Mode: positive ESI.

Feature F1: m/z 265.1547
82.876, 59;
120.080, 1000 (C8H10N+ (C6H11NO3 lost));
128.886, 51;
129.101, 59 (C6H13N2O+ (C8H8O2 lost));
145.028, 133 (C9H5O2+ (C5H16N2O lost));
166.050, 73 (C8H8NO3+ (C6H13N lost));
177.054, 208 (C10H9O3+ (C4H12N2 lost));
212.114, 51
ID: [M+H]+ of C14H20N2O3; probably Phenylalanylvaline, CC(C)C(NC(=O)C(N)Cc1ccccc1)C(=O)O or a near isomer. Likely class: Carboxylic acids and derivatives. tR 6.2 min.
Structure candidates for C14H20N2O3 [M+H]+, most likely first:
Phenylalanylvaline, CC(C)C(NC(=O)C(N)Cc1ccccc1)C(=O)O 0.50
other 0.50

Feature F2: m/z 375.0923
86.096, 67;
109.028, 44 (C6H5O2+);
127.038, 1000 (C6H7O3+);
173.128, 48;
289.090, 225
ID: Best ion formula, uncertain: C15H19O11+. tR 6.2 min.

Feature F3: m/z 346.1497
85.028, 1000 (C4H5O2+);
89.064, 54;
97.028, 287 (C5H5O2+);
107.049, 832 (C7H7O+);
109.028, 97 (C6H5O2+);
127.038, 313 (C6H7O3+);
145.049, 180 (C6H9O4+);
173.059, 158 (C11H9O2+ (C4H15NO6 lost));
187.075, 63 (C12H11O2+ (C3H13NO6 lost));
215.069, 105 (C13H11O3+ (C2H13NO5 lost))
ID: Tentatively O=C(O)CCc1ccc(OC2OC(CO)C(O)C(O)C2O)cc1 or a related isomer (C15H20O8, [M+NH4]+). Likely class: Organooxygen compounds. tR 6.3 min.
Structure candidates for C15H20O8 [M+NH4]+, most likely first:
O=C(O)CCc1ccc(OC2OC(CO)C(O)C(O)C2O)cc1 0.57
COC(=O)Cc1ccc(OC2OC(CO)C(O)C(O)C2O)cc1 0.11
Dihydromelilotoside, O=C(O)CCc1ccccc1OC1OC(CO)C(O)C(O)C1O 0.04
other 0.28

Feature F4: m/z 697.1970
83.968, 58;
119.989, 59;
121.028, 1000 (C7H5O2+);
287.092, 126;
359.964, 64
ID: Best ion formula, uncertain: C31H37O18+. tR 6.3 min.

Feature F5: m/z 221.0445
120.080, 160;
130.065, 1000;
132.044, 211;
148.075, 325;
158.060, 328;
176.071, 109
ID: No confident match or formula. tR 6.3 min.

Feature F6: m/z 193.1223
107.049, 223 (C7H7O+ (C5H10O lost));
135.044, 1000 (C8H7O2+ (C4H10 lost));
135.124, 51;
173.508, 147
ID: Likely formula C12H16O2 ([M+H]+, ion C12H17O2+). tR 6.3 min.
Structure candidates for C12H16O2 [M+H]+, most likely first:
Benzyl isovalerate, CC(C)CC(=O)OCc1ccccc1 0.34
other 0.66

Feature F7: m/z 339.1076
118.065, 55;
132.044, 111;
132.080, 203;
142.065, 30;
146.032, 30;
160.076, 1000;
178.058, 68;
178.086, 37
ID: The ion is C16H19O8+. This scan alone may not settle the call. Some main peaks are unassigned, so the spectrum may be mixed. tR 6.4 min.

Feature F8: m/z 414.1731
86.096, 70 (C5H12N+);
157.133, 56;
210.247, 46;
252.121, 310 (C11H19NNaO4+ (C6H10O5 lost));
323.910, 45;
343.136, 70 (C14H24NaO8+ (C3H5NO lost));
350.782, 46;
406.494, 46;
414.173, 1000 (C17H29NNaO9+ precursor)
ID: Likely formula C17H29NO9 ([M+Na]+, ion C17H29NNaO9+). This scan alone may not settle the call. tR 6.4 min.

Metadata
Organism or sample type: Sorghum bicolor
MS platform: Orbitrap Fusion
Sample metadata: material: root; strain: accession PI29; method: HSS T3 reversed-phase LC, positive ESI, Orbitrap Fusion
Data set: Sorghum Root Metabolomics
